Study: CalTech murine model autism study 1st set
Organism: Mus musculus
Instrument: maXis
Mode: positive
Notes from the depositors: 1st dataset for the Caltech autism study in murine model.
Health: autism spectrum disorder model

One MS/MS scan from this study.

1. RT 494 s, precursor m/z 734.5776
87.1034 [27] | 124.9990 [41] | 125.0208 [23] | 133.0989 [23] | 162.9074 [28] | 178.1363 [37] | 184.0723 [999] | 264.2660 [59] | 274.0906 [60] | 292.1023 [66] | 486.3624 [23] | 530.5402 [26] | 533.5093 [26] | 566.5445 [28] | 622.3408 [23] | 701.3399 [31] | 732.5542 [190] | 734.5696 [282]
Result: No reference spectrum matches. Formula candidates: C39H81N3O7P+ 0.12.
